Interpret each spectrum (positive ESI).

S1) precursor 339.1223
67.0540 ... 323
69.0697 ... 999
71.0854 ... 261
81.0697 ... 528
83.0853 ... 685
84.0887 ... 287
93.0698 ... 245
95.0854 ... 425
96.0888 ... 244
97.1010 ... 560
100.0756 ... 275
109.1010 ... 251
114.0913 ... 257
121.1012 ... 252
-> Tentative formulas, best first: C12H23N2O7S+ (score 0.39, explains 75%). Small ions: 121.1012 C9H13+, 114.0913 C6H12NO+, 109.1010 C8H13+, 100.0756 C5H10NO+, 97.1010 C7H13+, 95.0854 C7H11+, 93.0698 C7H9+, 83.0853 C6H11+, 81.0697 C6H9+, 71.0854 C5H11+, 69.0697 C5H9+, 67.0540 C5H7+. Elutes at 1009 s.

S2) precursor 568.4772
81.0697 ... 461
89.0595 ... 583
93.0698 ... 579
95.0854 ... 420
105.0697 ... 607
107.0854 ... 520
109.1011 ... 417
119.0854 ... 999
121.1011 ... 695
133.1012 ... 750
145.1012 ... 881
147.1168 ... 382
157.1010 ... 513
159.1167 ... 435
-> Small ions: 159.1167 C12H15+, 157.1010 C12H13+, 147.1168 C11H15+, 145.1012 C11H13+, 133.1012 C10H13+, 121.1011 C9H13+, 119.0854 C9H11+, 109.1011 C8H13+, 107.0854 C8H11+, 105.0697 C8H9+, 95.0854 C7H11+, 93.0698 C7H9+, 89.0595 C4H9O2+, 81.0697 C6H9+. Elutes at 985 s.

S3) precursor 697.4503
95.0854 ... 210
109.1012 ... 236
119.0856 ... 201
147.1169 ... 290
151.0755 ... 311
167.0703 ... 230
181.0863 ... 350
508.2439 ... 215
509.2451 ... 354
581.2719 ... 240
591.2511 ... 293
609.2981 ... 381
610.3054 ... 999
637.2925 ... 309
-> Small ions: 167.0703 C9H11O3+, 151.0755 C9H11O2+, 147.1169 C11H15+, 119.0856 C9H11+, 109.1012 C8H13+, 95.0854 C7H11+. Elutes at 938 s.

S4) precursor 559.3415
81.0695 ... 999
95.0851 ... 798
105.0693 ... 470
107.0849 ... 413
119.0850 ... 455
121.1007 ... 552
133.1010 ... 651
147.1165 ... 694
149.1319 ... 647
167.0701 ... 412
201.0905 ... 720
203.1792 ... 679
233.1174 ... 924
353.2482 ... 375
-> Tentative formulas, best first: C36H47O5+ (score 0.62, explains 96%). If C36H47O5+: main product ions: 353.2482 C24H33O2+, 233.1174 C14H17O3+, 203.1792 C15H23+, 201.0905 C13H13O2+, 167.0701 C9H11O3+, 149.1319 C11H17+, 147.1165 C11H15+, 133.1010 C10H13+, 121.1007 C9H13+, 119.0850 C9H11+, 107.0849 C8H11+, 105.0693 C8H9+, 95.0851 C7H11+, 81.0695 C6H9+. Elutes at 941 s.

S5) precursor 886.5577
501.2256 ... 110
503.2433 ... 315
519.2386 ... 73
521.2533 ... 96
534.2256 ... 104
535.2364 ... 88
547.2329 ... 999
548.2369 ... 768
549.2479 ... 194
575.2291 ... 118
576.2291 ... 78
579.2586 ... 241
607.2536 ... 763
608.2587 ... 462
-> [M+H]+ of C55H72N4O6; a weak lead is Pheophytin-b, C=Cc1c(C)c2cc3nc(c4c5[nH]c(cc6nc(cc1[nH]2)C(C=O)=C6CC)c(C)c5C(=O)C4C(=O)OC)C(CCC(=O)OCC=C(C)CCCC(C)CCCC(C)CCCC(C)C)C3C or something close to it. What was isolated is the M+1 isotope of that ion. (p = 0.51). Elutes at 1046 s.

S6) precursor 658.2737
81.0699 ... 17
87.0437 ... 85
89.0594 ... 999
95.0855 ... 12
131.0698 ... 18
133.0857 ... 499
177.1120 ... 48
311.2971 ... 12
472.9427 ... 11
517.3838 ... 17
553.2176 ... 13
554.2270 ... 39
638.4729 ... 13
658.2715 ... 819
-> Tentative formulas, best first: C34H41N3NaO9+ (score 0.08, explains 86%). Small ions: 133.0857 C6H13O3+, 89.0594 C4H9O2+, 87.0437 C4H7O2+. Elutes at 920 s.

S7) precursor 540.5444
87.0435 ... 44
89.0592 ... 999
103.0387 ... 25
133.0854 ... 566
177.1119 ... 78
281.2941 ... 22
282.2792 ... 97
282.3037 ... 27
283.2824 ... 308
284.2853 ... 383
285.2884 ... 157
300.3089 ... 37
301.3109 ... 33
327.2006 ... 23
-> Small ions: 133.0854 C6H13O3+, 89.0592 C4H9O2+. Elutes at 992 s.

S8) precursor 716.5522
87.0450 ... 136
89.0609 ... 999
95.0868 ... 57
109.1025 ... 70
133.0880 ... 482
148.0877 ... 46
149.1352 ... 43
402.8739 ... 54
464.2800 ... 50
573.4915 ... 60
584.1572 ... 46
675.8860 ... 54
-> Tentative composition C36H78NO12+. A better scan would help confirm this. Elutes at 1027 s.

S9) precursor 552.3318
81.0697 ... 509 <C6H9+>
95.0853 ... 652 <C7H11+>
105.0333 ... 641 <C7H5O+>
105.0697 ... 649 <C8H9+>
107.0854 ... 582 <C8H11+>
109.1010 ... 531 <C8H13+>
119.0855 ... 999 <C9H11+>
121.1011 ... 618 <C9H13+>
133.1011 ... 654 <C10H13+>
145.1012 ... 846 <C11H13+>
147.1168 ... 510 <C11H15+>
157.1011 ... 522 <C12H13+>
159.1169 ... 501 <C12H15+>
209.1328 ... 536 <C16H17+>
-> Ion C33H46NO6+, likely [M+NH4]+ of C33H42O6; structure open. (p = 0.87). Elutes at 959 s.

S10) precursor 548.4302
83.0856 ... 50 <C6H11+>
95.0855 ... 42 <C7H11+>
97.1012 ... 46 <C7H13+>
102.0548 ... 64
135.0804 ... 62 <C9H11O+>
149.0964 ... 41 <C10H13O+>
163.1117 ... 136 <C11H15O+>
165.0911 ... 999 <C10H13O2+>
177.0912 ... 76 <C11H13O2+>
191.1068 ... 56 <C12H15O2+>
205.1225 ... 109 <C13H17O2+>
219.1383 ... 52 <C14H19O2+>
429.3724 ... 449 <C29H49O2+>
430.3795 ... 127 <C29H50O2+•>
-> Likely vitamin e succinate, Cc1c(C)c2c(c(C)c1OC(=O)CCC(=O)O)CCC(C)(CCCC(C)CCCC(C)CCCC(C)C)O2 or a close isomer (C33H54O5, [M+NH4]+). Likely class: Prenol lipids. (p = 0.83). Elutes at 1019 s.
Ranked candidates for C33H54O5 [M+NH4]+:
  vitamin e succinate, Cc1c(C)c2c(c(C)c1OC(=O)CCC(=O)O)CCC(C)(CCCC(C)CCCC(C)CCCC(C)C)O2 (49%)
  CC(=O)Oc1c(C)c(C)c2c(c1C)CC(OC(C)=O)C(C)(CCCC(C)CCCC(C)CCCC(C)C)O2 (10%)
  COC(=O)CC(=O)Oc1c(C)c(C)c2c(c1C)CCC(C)(CCCC(C)CCCC(C)CCCC(C)C)O2 (7%)
  C=CC(O)OC(=O)Oc1c(C)c(C)c2c(c1C)CCC(C)(CCCC(C)CCCC(C)CCCC(C)C)O2 (6%)
  CCCCCCCCCCCCCCCCC(COC(C)=O)C1Cc2c(C)c(OC(C)=O)c(C)c(C)c2O1 (6%)
  other (22%)

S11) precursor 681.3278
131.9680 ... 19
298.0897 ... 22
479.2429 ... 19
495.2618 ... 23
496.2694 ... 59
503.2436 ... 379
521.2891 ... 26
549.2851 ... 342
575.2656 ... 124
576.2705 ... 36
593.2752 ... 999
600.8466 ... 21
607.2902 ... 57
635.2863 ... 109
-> Neutral losses: C2H6O to 635.2863, C5H8O4 to 549.2851. Elutes at 1011 s.

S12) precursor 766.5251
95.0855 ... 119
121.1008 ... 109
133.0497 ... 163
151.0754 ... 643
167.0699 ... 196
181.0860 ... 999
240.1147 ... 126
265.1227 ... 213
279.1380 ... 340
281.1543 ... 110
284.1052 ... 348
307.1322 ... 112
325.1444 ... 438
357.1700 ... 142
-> Small ions: 151.0754 C9H11O2+, 133.0497 C5H9O4+, 121.1008 C9H13+, 95.0855 C7H11+. Elutes at 1016 s.

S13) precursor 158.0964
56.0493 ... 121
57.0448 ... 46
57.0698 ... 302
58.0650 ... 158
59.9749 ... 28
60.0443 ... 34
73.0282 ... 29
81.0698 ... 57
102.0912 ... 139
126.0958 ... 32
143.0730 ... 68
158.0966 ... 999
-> Tentative composition C11H12N+. May be an in-source fragment. Elutes at 1029 s.

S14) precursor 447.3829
69.0697 ... 999 <C5H9+>
71.0853 ... 381 <C5H11+>
82.9889 ... 135
83.0853 ... 624 <C6H11+>
85.1010 ... 256 <C6H13+>
95.0852 ... 137 <C7H11+>
97.1010 ... 546 <C7H13+>
111.1168 ... 334 <C8H15+>
135.0804 ... 135 <C9H11O+>
139.0753 ... 193 <C8H11O2+>
151.0754 ... 192 <C9H11O2+>
153.0911 ... 123 <C9H13O2+>
165.0911 ... 858 <C10H13O2+>
181.0861 ... 491 <C10H13O3+>
-> Tentative composition C29H51O3+. This ion alone may not settle the call. (p = 0.77). Elutes at 994 s.

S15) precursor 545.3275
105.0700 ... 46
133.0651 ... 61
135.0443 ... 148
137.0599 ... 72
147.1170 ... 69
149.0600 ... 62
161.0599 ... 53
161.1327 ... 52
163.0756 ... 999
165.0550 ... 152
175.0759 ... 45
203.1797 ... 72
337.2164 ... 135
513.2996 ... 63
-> Tentative formulas, best first: C35H45O5+ (score 0.53, explains 93%). If C35H45O5+: assigned ions: 513.2996 C34H41O4+, 337.2164 C23H29O2+, 203.1797 C15H23+, 175.0759 C11H11O2+, 165.0550 C9H9O3+, 163.0756 C10H11O2+, 161.1327 C12H17+, 161.0599 C10H9O2+, 149.0600 C9H9O2+, 147.1170 C11H15+, 137.0599 C8H9O2+, 135.0443 C8H7O2+, 133.0651 C9H9O+, 105.0700 C8H9+. Elutes at 951 s.

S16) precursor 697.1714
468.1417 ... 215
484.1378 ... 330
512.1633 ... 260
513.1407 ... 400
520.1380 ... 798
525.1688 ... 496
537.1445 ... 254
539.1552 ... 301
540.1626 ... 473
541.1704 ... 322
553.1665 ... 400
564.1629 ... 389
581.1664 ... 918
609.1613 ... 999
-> No annotation. Elutes at 932 s.

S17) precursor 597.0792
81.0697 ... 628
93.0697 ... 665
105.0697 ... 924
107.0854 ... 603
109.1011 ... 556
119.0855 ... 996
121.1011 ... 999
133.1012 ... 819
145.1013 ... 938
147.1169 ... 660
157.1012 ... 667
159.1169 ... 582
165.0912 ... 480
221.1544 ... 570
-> Tentative formulas, best first: C17H25O23+ (score 0.83, explains 95%). If right, neutral C17H24O23, [M+H]+. If C17H25O23+: peaks explained: 165.0912 C10H13O2+, 145.1013 C11H13+, 133.1012 C10H13+, 121.1011 C9H13+, 119.0855 C9H11+, 109.1011 C8H13+, 107.0854 C8H11+, 105.0697 C8H9+, 93.0697 C7H9+, 81.0697 C6H9+. Elutes at 964 s.

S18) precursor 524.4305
71.0853 ... 416 <C5H11+>
81.0697 ... 199 <C6H9+>
83.0854 ... 187 <C6H11+>
85.1011 ... 306 <C6H13+>
95.0854 ... 229 <C7H11+>
101.0595 ... 606 <C5H9O2+>
109.1011 ... 170 <C8H13+>
127.0752 ... 999 <C7H11O2+>
129.0546 ... 769 <C6H9O3+>
135.1169 ... 152 <C10H15+>
149.1327 ... 228 <C11H17+>
163.1482 ... 257 <C12H19+>
177.1640 ... 191 <C13H21+>
289.2898 ... 185 <C21H37+>
-> Tentative composition C31H58NO5+. (p = 0.59). Elutes at 1019 s.

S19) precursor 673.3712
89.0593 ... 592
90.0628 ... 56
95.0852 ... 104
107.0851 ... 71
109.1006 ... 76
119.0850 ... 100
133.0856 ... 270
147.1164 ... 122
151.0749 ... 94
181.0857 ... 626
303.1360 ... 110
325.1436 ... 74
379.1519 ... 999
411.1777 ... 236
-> Tentative formulas, best first: C34H58O11P+ (score 0.31, explains 91%); C39H54NaO8+ (score 0.10, explains 91%). Small ions: 147.1164 C11H15+, 133.0856 C6H13O3+, 119.0850 C9H11+, 109.1006 C8H13+, 107.0851 C8H11+, 95.0852 C7H11+, 89.0593 C4H9O2+. Elutes at 936 s.

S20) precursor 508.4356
69.0697 ... 91 <C5H9+>
71.0854 ... 132 <C5H11+>
81.0697 ... 82 <C6H9+>
83.0854 ... 83 <C6H11+>
85.1010 ... 82 <C6H13+>
95.0854 ... 94 <C7H11+>
125.0595 ... 87 <C7H9O2+>
127.0751 ... 783 <C7H11O2+>
139.0753 ... 999 <C8H11O2+>
177.0910 ... 167 <C11H13O2+>
319.2992 ... 215 <C22H39O+>
347.3303 ... 310 <C24H43O+>
417.3720 ... 178 <C28H49O2+ (loss of C3H9NO2)>
445.3664 ... 163 <C29H49O3+ (loss of C2H9NO)>
-> Tentative composition C31H58NO4+. (p = 0.83). Elutes at 1017 s.

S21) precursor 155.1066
55.0541 ... 428 <C4H7+>
57.0334 ... 40 <C3H5O+ (loss of C6H10O)>
57.0700 ... 36
65.0384 ... 57 <C5H5+ (loss of C4H10O2)>
67.0540 ... 999 <C5H7+ (loss of C4H8O2)>
71.0487 ... 38
73.0759 ... 91
79.0539 ... 55 <C6H7+ (loss of C3H8O2)>
81.0696 ... 130 <C6H9+ (loss of C3H6O2)>
91.0542 ... 42 <C7H7+ (loss of C2H8O2)>
98.9844 ... 31
140.0712 ... 26
-> Ion C9H15O2+, likely [M+H]+ of C9H14O2; structure open. (p = 0.84). Elutes at 1067 s.

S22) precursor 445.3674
69.0696 ... 242 <C5H9+>
81.0695 ... 104 <C6H9+>
83.0852 ... 147 <C6H11+>
95.0851 ... 69 <C7H11+>
97.1010 ... 113 <C7H13+>
109.1007 ... 54 <C8H13+>
139.0752 ... 54 <C8H11O2+>
149.0959 ... 119 <C10H13O+>
163.1119 ... 87 <C11H15O+>
165.0911 ... 999 <C10H13O2+>
177.0908 ... 109 <C11H13O2+>
191.1064 ... 82 <C12H15O2+>
203.1069 ... 101 <C13H15O2+>
205.1229 ... 145 <C13H17O2+>
-> Ion C29H49O3+, likely [M+H]+ of C29H48O3; structure open. Likely class: Prenol lipids. (p = 0.71). Elutes at 974 s.
Ranked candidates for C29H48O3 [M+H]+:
  Cc1c(C)c2c(c(C)c1O)CC(=O)C(C)(CCCC(C)CCCC(C)CCCC(C)C)O2 (9%)
  Cc1c(C)c2c(c(C)c1O)CCC(C)(CCCC(C)CCCC(C)CCCC1(C)CO1)O2 (in silico) (7%)
  Cc1c(C)c2c(c(C)c1O)CCC(C)(CCCC(C)CCCC(C)CCC1OC1(C)C)O2 (in silico) (3%)
  other (81%)

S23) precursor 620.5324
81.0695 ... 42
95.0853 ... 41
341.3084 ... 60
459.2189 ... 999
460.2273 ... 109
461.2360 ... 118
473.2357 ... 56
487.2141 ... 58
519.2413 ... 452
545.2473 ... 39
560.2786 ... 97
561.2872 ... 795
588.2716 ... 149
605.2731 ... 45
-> Tentative composition C39H71O5+. What was isolated is the M+1 isotope of that ion. Elutes at 988 s.

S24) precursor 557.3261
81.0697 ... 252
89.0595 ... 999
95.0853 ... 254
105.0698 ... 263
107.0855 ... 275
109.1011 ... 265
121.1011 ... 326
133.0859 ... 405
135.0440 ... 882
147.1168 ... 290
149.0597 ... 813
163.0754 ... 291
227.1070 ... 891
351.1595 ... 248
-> Small ions: 147.1168 C11H15+, 133.0859 C6H13O3+, 121.1011 C9H13+, 109.1011 C8H13+, 107.0855 C8H11+, 105.0698 C8H9+, 95.0853 C7H11+, 89.0595 C4H9O2+, 81.0697 C6H9+. Elutes at 950 s.

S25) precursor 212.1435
55.0542 ... 83 <C4H7+>
63.9930 ... 32
81.0698 ... 82 <C6H9+>
91.0541 ... 47 <C7H7+>
92.0494 ... 65 <C6H6N+>
93.0693 ... 46 <C7H9+>
94.0649 ... 290 <C6H8N+>
110.0598 ... 88
119.0603 ... 321
119.0858 ... 68 <C9H11+ (loss of C6H7N)>
120.0804 ... 42 <C8H10N+ (loss of C7H8)>
196.1128 ... 44 <C14H14N+ (loss of CH4)>
212.1437 ... 999 <C15H18N+ (precursor)>
-> Tentative composition C15H18N+. (p = 0.70). Elutes at 931 s.

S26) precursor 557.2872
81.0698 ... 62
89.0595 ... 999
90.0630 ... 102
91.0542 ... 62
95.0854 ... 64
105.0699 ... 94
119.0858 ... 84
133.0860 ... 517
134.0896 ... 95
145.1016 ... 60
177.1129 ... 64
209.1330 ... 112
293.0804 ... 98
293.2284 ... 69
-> Small ions: 145.1016 C11H13+, 133.0860 C6H13O3+, 119.0858 C9H11+, 105.0699 C8H9+, 95.0854 C7H11+, 91.0542 C7H7+, 89.0595 C4H9O2+, 81.0698 C6H9+. Elutes at 973 s.

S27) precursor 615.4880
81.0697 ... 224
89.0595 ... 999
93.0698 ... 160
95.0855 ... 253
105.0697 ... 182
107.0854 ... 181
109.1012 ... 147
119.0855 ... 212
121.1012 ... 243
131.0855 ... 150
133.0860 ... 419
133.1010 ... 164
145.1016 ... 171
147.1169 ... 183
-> Small ions: 147.1169 C11H15+, 145.1016 C11H13+, 133.1010 C10H13+, 133.0860 C6H13O3+, 131.0855 C10H11+, 121.1012 C9H13+, 119.0855 C9H11+, 109.1012 C8H13+, 107.0854 C8H11+, 105.0697 C8H9+, 95.0855 C7H11+, 93.0698 C7H9+, 89.0595 C4H9O2+, 81.0697 C6H9+. Elutes at 1006 s.

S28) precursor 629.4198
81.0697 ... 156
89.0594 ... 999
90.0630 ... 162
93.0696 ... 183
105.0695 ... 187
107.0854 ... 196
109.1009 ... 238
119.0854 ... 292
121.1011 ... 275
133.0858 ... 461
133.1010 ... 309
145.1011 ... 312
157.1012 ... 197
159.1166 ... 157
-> Small ions: 159.1166 C12H15+, 157.1012 C12H13+, 145.1011 C11H13+, 133.1010 C10H13+, 133.0858 C6H13O3+, 121.1011 C9H13+, 119.0854 C9H11+, 109.1009 C8H13+, 107.0854 C8H11+, 105.0695 C8H9+, 93.0696 C7H9+, 89.0594 C4H9O2+, 81.0697 C6H9+. Elutes at 963 s.

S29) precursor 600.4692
81.0697 ... 178 <C6H9+>
89.0595 ... 999 <C4H9O2+>
93.0697 ... 192 <C7H9+>
105.0697 ... 265 <C8H9+>
107.0854 ... 214 <C8H11+>
119.0855 ... 289 <C9H11+>
121.1012 ... 267 <C9H13+>
133.0860 ... 496 <C6H13O3+>
133.1011 ... 220 <C10H13+>
145.1013 ... 330 <C11H13+>
157.1010 ... 218 <C12H13+>
159.1170 ... 175 <C12H15+>
165.0913 ... 241 <C10H13O2+>
221.1544 ... 320 <C14H21O2+>
-> Likely Polidocanol, CCCCCCCCCCCCOCCOCCOCCOCCOCCOCCOCCOCCOCCO or a close isomer (C30H62O10, [M+NH4]+). A better scan would help confirm this. (p = 0.74). Elutes at 963 s.
Ranked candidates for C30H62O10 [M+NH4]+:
  Polidocanol, CCCCCCCCCCCCOCCOCCOCCOCCOCCOCCOCCOCCOCCO (74%)
  CCCCCCCCCCCCC(O)COCCOCCOCCOCCOCCOCCOCCOCCO (3%)
  other (23%)

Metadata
Organism or sample type: Piper
MS platform: Orbitrap ID-X
Preparation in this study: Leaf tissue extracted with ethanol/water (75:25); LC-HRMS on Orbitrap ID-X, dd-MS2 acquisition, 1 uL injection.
This injection: method: LC-HRMS Orbitrap ID-X, dd-MS2, 1 uL injection; extract: ethanol/water 75:25; material: leaf
Dataset: Piper Plants LC-HRMS Screening
Tags: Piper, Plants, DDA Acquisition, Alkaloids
